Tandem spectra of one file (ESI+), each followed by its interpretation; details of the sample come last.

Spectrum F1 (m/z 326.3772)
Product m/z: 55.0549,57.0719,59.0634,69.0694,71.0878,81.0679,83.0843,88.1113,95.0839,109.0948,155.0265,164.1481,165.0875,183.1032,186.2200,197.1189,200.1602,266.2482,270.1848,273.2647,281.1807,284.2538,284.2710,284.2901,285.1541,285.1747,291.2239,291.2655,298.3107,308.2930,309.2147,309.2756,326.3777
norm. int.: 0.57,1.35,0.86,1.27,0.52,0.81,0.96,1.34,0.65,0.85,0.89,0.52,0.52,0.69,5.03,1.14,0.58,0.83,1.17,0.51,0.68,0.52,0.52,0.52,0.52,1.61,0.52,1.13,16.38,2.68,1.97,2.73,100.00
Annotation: Tentative composition C22H48N+. RT = 1.8 min

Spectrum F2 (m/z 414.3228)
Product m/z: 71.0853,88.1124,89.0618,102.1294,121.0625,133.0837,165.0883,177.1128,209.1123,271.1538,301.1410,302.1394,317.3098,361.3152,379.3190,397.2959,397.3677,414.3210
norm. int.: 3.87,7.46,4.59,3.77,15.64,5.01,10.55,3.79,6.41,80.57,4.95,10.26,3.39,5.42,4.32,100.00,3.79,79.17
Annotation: Tentative composition C23H44NO5+. A better scan would help confirm this. RT = 1.5 min.
Possible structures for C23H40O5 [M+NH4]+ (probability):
- CCCCCCC(C)(C)c1ccc(OCCOCCOCCOCCO)cc1 (22%)
- nonoxynol 4, CCCCCCCCCc1ccc(OCCOCCOCCOCCO)cc1 (5%)
- something else (73%)
Assigned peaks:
- m/z 414.3210 C23H44NO5+ precursor
- m/z 397.2959 C23H41O5+
- m/z 271.1538 C14H23O5+

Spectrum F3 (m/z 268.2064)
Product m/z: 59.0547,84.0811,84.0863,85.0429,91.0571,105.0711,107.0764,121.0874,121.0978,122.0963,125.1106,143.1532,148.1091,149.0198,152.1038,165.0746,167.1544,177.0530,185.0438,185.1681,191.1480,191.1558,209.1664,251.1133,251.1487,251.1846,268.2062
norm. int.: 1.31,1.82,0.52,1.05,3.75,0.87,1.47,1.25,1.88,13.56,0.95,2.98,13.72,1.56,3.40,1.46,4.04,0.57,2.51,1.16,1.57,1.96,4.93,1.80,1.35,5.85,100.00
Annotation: Fragments with one fitting formula: 122.0963 C8H12N+, 84.0811 C5H10N+. No confident formula. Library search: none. RT = 1.5 min

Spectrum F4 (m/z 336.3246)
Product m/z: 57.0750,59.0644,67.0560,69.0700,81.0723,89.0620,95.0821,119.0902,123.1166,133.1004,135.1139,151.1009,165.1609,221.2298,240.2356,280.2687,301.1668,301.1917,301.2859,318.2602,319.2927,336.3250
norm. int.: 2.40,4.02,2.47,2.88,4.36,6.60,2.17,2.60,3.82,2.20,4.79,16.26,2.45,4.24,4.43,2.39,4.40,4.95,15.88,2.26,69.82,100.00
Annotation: Composition C22H42NO+; not identified further. A better scan would help confirm this. RT = 1.9 min

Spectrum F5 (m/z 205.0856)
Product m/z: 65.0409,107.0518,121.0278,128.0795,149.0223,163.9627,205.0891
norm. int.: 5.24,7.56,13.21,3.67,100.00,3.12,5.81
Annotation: Tentatively Monobutyl phthalate, CCCCOC(=O)c1ccccc1C(=O)O (C12H14O4, [M+H-H2O]+). Class: Benzene and substituted derivatives. A better scan would help confirm this. RT = 1.5 min.
Possible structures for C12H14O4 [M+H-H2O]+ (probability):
- Monobutyl phthalate, CCCCOC(=O)c1ccccc1C(=O)O (53%)
- something else (47%)
Assigned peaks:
- m/z 149.0223 C8H5O3+
- m/z 121.0278 C7H5O2+

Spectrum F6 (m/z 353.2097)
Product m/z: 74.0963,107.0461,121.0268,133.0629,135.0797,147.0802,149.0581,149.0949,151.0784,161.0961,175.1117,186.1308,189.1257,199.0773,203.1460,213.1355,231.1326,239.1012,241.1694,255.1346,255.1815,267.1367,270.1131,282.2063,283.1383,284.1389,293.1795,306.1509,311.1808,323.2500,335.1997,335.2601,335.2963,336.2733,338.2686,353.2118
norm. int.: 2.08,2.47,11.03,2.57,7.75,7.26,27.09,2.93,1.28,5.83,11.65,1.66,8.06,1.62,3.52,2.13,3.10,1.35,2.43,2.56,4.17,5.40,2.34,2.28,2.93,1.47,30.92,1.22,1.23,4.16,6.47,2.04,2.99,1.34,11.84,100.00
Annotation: Tentative composition C23H29O3+. A better scan would help confirm this. RT = 1.6 min

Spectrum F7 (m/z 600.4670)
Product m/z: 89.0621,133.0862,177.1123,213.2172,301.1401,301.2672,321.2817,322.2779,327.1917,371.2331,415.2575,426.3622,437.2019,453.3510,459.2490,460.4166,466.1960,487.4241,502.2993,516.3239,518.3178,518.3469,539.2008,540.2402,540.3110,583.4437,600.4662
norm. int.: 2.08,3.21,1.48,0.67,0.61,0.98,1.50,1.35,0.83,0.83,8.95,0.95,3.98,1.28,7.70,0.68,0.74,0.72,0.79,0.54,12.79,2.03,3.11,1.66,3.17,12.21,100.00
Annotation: Tentative composition C30H66NO10+. A better scan would help confirm this. RT = 1.7 min

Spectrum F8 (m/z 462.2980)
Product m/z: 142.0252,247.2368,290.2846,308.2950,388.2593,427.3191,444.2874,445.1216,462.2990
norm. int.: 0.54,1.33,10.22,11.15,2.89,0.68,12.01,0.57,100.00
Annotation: Precursor loses H2O to 444.2874. Candidate ion formulas, none certain: C23H45NO6P+ (score 0.83, explains 82%). The first would be C23H44NO6P as [M+H]+. Assuming C23H45NO6P+: fragment formulas: 444.2874 C23H43NO5P+, 388.2593 C20H39NO4P+, 308.2950 C20H38NO+, 290.2846 C20H36N+, 142.0252 C2H9NO4P+. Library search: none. RT = 1.7 min

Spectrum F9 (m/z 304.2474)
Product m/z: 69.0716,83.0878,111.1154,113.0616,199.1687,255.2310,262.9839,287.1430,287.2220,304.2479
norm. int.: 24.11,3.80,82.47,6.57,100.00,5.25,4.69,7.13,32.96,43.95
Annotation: Tentative composition C16H34NO4+. This ion alone may not settle the call. RT = 1.6 min.
Assigned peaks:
- m/z 304.2479 C16H34NO4+ precursor
- m/z 287.2220 C16H31O4+
- m/z 199.1687 C12H23O2+

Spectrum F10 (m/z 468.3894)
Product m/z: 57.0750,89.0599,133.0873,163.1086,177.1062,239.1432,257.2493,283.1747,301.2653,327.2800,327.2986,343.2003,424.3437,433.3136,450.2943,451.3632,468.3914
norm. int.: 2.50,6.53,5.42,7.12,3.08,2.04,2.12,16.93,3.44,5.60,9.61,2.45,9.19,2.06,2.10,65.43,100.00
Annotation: Likely formula C24H50O7 ([M+NH4]+, ion C24H54NO7+). A better scan would help confirm this. RT = 1.8 min.
Possible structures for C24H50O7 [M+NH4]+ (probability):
- Hexaethylene glycol monododecyl ether, CCCCCCCCCCCCOCCOCCOCCOCCOCCOCCO (41%)
- CCCCCCCCCCC(C)OCCOCCOCCOCCOCCOCCO (in silico) (4%)
- CCCCCCCC(CCCC)OCCOCCOCCOCCOCCOCCO (3%)
- something else (52%)
Assigned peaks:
- m/z 468.3914 C24H54NO7+ precursor
- m/z 451.3632 C24H51O7+
- m/z 283.1747 C12H27O7+

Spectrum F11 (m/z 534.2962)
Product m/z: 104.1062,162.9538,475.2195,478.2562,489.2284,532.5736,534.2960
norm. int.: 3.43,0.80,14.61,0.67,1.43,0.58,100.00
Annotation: Likely formula C24H50NO7P ([M+K]+, ion C24H50KNO7P+). Class: Glycerophospholipids. RT = 1.5 min.
Assigned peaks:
- m/z 534.2960 C24H50KNO7P+ precursor
- m/z 475.2195 C21H41KO7P+
- m/z 104.1062 C5H14NO+

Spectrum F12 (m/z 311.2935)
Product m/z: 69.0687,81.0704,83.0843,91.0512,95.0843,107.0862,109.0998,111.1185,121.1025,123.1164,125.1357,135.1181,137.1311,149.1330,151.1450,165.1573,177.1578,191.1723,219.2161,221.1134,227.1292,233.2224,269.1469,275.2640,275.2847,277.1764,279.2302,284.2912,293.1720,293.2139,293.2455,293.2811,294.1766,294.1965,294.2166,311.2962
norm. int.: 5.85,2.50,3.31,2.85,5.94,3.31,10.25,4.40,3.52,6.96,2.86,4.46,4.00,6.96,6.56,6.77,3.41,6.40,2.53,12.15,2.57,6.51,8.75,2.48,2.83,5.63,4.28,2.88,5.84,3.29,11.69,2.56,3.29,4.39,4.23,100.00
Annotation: Precursor loses H2O to 293.2811. Fragments with one fitting formula: 123.1164 C9H15+, 107.0862 C8H11+, 83.0843 C6H11+, 81.0704 C6H9+, 69.0687 C5H9+. No confident formula. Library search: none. RT = 1.7 min

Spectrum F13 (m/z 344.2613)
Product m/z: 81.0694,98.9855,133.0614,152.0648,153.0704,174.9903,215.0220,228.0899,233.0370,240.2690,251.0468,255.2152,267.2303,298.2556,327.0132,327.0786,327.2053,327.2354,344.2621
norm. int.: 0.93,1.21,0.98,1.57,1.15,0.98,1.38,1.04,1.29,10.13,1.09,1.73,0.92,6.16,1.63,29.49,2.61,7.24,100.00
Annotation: Likely formula C19H37NO2S ([M+H]+, ion C19H38NO2S+). RT = 1.8 min

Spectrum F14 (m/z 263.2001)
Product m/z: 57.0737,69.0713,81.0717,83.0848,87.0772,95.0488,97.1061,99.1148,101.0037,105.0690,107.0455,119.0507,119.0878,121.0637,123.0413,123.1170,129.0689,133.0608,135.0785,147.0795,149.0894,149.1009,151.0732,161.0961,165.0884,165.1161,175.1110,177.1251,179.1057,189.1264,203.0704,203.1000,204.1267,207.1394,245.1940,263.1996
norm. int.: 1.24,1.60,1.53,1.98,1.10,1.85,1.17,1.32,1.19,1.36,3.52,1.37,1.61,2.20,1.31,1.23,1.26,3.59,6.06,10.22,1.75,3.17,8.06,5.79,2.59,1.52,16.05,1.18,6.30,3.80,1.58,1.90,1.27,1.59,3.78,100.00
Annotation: Composition C17H27O2+; not identified further. A better scan would help confirm this. RT = 1.8 min.
Assigned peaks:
- m/z 263.1996 C17H27O2+ precursor
- m/z 189.1264 C13H17O+
- m/z 179.1057 C11H15O2+
- m/z 175.1110 C12H15O+
- m/z 161.0961 C11H13O+
- m/z 147.0795 C10H11O+
- m/z 129.0689 C10H9+
- m/z 123.1170 C9H15+
- m/z 121.0637 C8H9O+
- m/z 105.0690 C8H9+
- m/z 95.0488 C6H7O+
- m/z 83.0848 C6H11+

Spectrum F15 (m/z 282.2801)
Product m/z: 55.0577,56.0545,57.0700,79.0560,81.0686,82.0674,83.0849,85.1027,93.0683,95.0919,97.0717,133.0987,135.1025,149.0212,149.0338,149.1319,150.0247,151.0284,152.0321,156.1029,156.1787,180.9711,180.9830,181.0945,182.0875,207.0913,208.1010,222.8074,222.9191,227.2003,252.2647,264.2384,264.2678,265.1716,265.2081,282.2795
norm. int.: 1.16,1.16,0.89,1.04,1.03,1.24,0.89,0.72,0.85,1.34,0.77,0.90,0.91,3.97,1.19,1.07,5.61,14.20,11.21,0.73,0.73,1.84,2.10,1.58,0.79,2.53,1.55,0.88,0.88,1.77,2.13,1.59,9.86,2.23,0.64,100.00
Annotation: Tentative composition C18H36NO+. RT = 1.7 min

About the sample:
Species: Mus musculus
Sample: material: sciatic nerve; treatment: high-fat diet, diet reversed to control; strain: C57BL/6; time: 24 weeks of age
Data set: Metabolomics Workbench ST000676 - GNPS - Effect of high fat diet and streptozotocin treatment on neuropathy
